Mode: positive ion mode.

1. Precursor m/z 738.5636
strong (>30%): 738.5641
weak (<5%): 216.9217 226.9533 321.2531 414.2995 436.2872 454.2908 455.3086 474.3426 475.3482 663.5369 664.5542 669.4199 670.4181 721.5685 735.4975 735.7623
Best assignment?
Best ion formula, uncertain: C44H77NNaO6+. This ion alone may not settle the call. tR 643 s.

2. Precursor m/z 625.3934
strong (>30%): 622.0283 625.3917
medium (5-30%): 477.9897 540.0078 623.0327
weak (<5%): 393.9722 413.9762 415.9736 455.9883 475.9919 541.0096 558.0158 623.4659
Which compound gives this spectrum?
Best ion formula, uncertain: C32H58NaO10+. This ion alone may not settle the call. Some main peaks are unassigned, so the spectrum may be mixed. tR 616 s.

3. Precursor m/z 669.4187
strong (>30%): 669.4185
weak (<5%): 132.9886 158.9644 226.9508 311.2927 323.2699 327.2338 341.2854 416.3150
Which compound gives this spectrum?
Composition C34H62NaO11+; not identified further. This ion alone may not settle the call. tR 656 s.

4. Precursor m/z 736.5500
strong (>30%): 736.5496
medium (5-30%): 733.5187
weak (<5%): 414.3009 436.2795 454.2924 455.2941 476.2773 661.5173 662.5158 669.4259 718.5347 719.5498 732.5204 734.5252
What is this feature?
Ion C44H75NNaO6+, likely [M+Na]+ of C44H75NO6; structure open. tR 614 s.

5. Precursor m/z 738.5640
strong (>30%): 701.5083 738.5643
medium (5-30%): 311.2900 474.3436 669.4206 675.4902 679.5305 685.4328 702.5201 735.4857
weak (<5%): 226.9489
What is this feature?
Best ion formula, uncertain: C44H77NNaO6+. This ion alone may not settle the call. tR 651 s.

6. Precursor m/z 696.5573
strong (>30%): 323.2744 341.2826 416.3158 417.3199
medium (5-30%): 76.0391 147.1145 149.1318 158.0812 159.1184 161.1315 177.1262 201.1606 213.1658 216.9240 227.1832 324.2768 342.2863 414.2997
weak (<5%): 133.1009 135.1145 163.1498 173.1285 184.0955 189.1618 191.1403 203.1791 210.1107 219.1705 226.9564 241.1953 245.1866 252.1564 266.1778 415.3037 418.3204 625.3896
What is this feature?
Likely CCCCCC=CCC=CCCCCCCCC(=O)OC1CCC2(C)C(CCC3C2CCC2(C)C(C(C)CCC(=O)NCC(=O)O)CCC32)C1 or a close isomer (C44H73NO5, [M+H]+). Class: Steroids and steroid derivatives. tR 629 s.
Chance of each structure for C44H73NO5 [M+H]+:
CCCCCC=CCC=CCCCCCCCC(=O)OC1CCC2(C)C(CCC3C2CCC2(C)C(C(C)CCC(=O)NCC(=O)O)CCC32)C1, p=72%
something else, p=28%
Assigned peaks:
76.0391 C2H6NO2+
149.1318 C11H17+
158.0812 C7H12NO3+
161.1315 C12H17+
177.1262 C12H17O+
323.2744 C24H35+
341.2826 C24H37O+
414.2997 C26H40NO3+
416.3158 C26H42NO3+

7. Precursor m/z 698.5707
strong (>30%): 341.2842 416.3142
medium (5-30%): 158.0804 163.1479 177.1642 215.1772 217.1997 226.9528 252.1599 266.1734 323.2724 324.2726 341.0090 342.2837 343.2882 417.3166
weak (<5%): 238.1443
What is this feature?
Tentatively CCCCCCCCC=CCCCCCCCC(=O)OC1CCC2(C)C(CCC3C2CCC2(C)C(C(C)CCC(=O)NCC(=O)O)CCC32)C1 or a related isomer (C44H75NO5, [M+H]+). Class: Steroids and steroid derivatives. tR 664 s.
Chance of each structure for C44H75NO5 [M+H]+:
CCCCCCCCC=CCCCCCCCC(=O)OC1CCC2(C)C(CCC3C2CCC2(C)C(C(C)CCC(=O)NCC(=O)O)CCC32)C1, p=63%
something else, p=37%
Assigned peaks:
158.0804 C7H12NO3+
163.1479 C12H19+
177.1642 C13H21+
238.1443 C13H20NO3+
252.1599 C14H22NO3+
266.1734 C15H24NO3+
323.2724 C24H35+
341.2842 C24H37O+
416.3142 C26H42NO3+

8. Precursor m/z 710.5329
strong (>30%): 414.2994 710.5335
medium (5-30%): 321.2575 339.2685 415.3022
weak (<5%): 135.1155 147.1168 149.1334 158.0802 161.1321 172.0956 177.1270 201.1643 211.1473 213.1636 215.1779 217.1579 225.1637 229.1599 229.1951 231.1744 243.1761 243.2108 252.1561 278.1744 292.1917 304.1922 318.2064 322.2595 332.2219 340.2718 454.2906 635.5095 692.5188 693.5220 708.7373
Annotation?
Tentatively CCCCCCCCCCCCCCCC(=O)OC1CCC2(C)C(CCC3C2CC(O)C2(C)C(C(C)CCC(=O)NCC(=O)O)CCC32)C1 or a related isomer (C42H73NO6, [M+Na]+). Class: Steroids and steroid derivatives. This ion alone may not settle the call. tR 612 s.
Assigned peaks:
135.1155 C10H15+
158.0802 C7H12NO3+
161.1321 C12H17+
201.1643 C15H21+
211.1473 C16H19+
215.1779 C16H23+
229.1951 C17H25+
243.2108 C18H27+
292.1917 C17H26NO3+
321.2575 C24H33+
332.2219 C20H30NO3+
339.2685 C24H35O+
454.2906 C26H41NNaO4+
710.5335 C42H73NNaO6+ precursor

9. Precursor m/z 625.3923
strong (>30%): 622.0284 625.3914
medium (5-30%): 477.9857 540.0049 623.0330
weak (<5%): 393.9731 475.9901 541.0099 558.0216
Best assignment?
Best ion formula, uncertain: C32H58NaO10+. This ion alone may not settle the call. Some main peaks are unassigned, so the spectrum may be mixed. tR 637 s.

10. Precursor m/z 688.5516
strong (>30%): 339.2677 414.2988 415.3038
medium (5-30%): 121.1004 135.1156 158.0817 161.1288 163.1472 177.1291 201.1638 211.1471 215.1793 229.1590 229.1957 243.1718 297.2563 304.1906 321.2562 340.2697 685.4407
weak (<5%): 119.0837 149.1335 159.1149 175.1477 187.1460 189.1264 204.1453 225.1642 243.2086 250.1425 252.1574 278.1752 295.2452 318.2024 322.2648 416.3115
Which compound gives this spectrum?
Tentatively CCCCCCCCCCCCCCCC(=O)OC1CCC2(C)C(CCC3C2CC(O)C2(C)C(C(C)CCC(=O)NCC(=O)O)CCC32)C1 or a related isomer (C42H73NO6, [M+H]+). Class: Steroids and steroid derivatives. tR 615 s.
Chance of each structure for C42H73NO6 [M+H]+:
CCCCCCCCCCCCCCCC(=O)OC1CCC2(C)C(CCC3C2CC(O)C2(C)C(C(C)CCC(=O)NCC(=O)O)CCC32)C1, p=58%
CCCCCCCCCCCCCCCC(=O)OC1CC2C(CCC3CC(O)CCC32C)C2CCC(C(C)CCC(=O)NCC(=O)O)C12C (in silico), p=3%
something else, p=39%
Assigned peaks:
121.1004 C9H13+
135.1156 C10H15+
158.0817 C7H12NO3+
163.1472 C12H19+
175.1477 C13H19+
201.1638 C15H21+
211.1471 C16H19+
215.1793 C16H23+
225.1642 C17H21+
229.1590 C16H21O+
229.1957 C17H25+
243.2086 C18H27+
252.1574 C14H22NO3+
278.1752 C16H24NO3+
297.2563 C22H33+
304.1906 C18H26NO3+
321.2562 C24H33+
339.2677 C24H35O+
414.2988 C26H40NO3+

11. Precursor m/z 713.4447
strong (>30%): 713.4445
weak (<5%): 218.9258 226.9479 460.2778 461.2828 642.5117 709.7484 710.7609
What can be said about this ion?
Best ion formula, uncertain: C36H66NaO12+. This ion alone may not settle the call. tR 663 s.

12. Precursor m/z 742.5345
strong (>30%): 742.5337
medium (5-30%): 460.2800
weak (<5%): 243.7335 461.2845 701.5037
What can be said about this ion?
Best ion formula, uncertain: C39H78NNaO8P+. A better scan would help confirm this. tR 662 s.
Assigned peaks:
701.5037 C37H75NaO8P+ (C2H3N lost)
742.5337 C39H78NNaO8P+ precursor

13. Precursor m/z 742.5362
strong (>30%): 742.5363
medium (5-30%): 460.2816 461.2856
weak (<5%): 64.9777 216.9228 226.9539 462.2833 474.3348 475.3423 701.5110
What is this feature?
Best ion formula, uncertain: C39H78NNaO8P+. A better scan would help confirm this. tR 663 s.
Assigned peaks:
460.2816 C23H43NO6P+
474.3348 C25H49NO5P+
742.5363 C39H78NNaO8P+ precursor

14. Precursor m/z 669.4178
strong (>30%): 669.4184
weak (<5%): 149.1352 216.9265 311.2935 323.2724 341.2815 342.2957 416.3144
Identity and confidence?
Ion C34H62NaO11+, likely [M+Na]+ of C34H62O11; structure open. This ion alone may not settle the call. tR 660 s.
Assigned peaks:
311.2935 C20H39O2+
323.2724 C24H35+
669.4184 C34H62NaO11+ precursor

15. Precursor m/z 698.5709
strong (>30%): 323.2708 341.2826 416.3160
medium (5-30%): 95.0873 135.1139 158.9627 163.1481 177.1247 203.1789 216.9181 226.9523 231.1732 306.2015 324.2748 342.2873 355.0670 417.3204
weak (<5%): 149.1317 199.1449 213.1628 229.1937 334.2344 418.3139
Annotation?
Tentatively CCCCCCCCC=CCCCCCCCC(=O)OC1CCC2(C)C(CCC3C2CCC2(C)C(C(C)CCC(=O)NCC(=O)O)CCC32)C1 or a related isomer (C44H75NO5, [M+H]+). Class: Steroids and steroid derivatives. tR 659 s.
Chance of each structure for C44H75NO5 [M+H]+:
CCCCCCCCC=CCCCCCCCC(=O)OC1CCC2(C)C(CCC3C2CCC2(C)C(C(C)CCC(=O)NCC(=O)O)CCC32)C1, p=63%
something else, p=37%
Assigned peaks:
149.1317 C11H17+
163.1481 C12H19+
203.1789 C15H23+
213.1628 C16H21+
229.1937 C17H25+
231.1732 C16H23O+
323.2708 C24H35+
341.2826 C24H37O+
416.3160 C26H42NO3+

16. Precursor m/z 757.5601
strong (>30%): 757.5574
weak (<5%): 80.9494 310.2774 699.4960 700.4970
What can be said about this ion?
Best ion formula, uncertain: C44H78NaO8+. This ion alone may not settle the call. tR 630 s.

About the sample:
Organism or sample type: Homo sapiens
Instrument: maXis
Study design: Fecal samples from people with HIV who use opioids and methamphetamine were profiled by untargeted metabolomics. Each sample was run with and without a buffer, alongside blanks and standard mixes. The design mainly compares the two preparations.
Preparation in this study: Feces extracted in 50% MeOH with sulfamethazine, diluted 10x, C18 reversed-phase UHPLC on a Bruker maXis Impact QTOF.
Sample metadata: material: feces; extract: 50% methanol; method: C18 RP-UHPLC, Bruker maXis Impact; treatment: with buffer; clinical group: HIV infection with opioid and methamphetamine addiction
Project: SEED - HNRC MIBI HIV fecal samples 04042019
Tags: CMI, SEED, HIV, fecal, Human
MassIVE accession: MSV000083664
